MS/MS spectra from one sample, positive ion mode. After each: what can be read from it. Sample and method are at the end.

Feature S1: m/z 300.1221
strong (>30%): 254.081 [C15H12NO3+ loss of C2H6O] 300.123 [C17H18NO4+ precursor]
medium (5-30%): 89.060 100.034 133.086 149.945 220.167 226.086 [C14H12NO2+ loss of C3H6O2] 283.175
weak (<5%): 126.118
What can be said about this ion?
[M+H]+ of C17H17NO4; best candidate, uncertain: ethyl 2-ethoxy-5-hydroxy-1H-benzo[g]indole-3-carboxylate, CCOC(=O)c1c(OCC)[nH]c2c1cc(O)c1ccccc12. (p = 0.65). RT 2.7 min.
Chance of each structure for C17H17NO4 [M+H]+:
  ethyl 2-ethoxy-5-hydroxy-1H-benzo[g]indole-3-carboxylate, CCOC(=O)c1c(OCC)[nH]c2c1cc(O)c1ccccc12 65%
  other 35%

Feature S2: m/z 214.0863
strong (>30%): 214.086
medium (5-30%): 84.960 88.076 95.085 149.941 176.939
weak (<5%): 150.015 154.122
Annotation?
Small ions: 88.076 C4H10NO+. RT 2.7 min.

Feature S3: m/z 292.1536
strong (>30%): 261.136 [C15H19NO3+•] 292.154 [C16H22NO4+ precursor]
medium (5-30%): 189.115 [C12H15NO+•]
weak (<5%): 103.039 [C4H7O3+] 169.087 [C9H13O3+] 183.891 204.034 228.915 260.130 283.332
What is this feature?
Best ion formula, uncertain: C16H22NO4+. (p = 0.52). RT 2.7 min.

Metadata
Instrument: Q Exactive
Sample metadata: method: C18 RP UHPLC positive, Q Exactive; run type: standard; material: standard mix
Project: Neurogerm Core buffer-stored samples.
Keywords: GNPS, Metabolomics, Stool, Feces, Buffered, Optimization
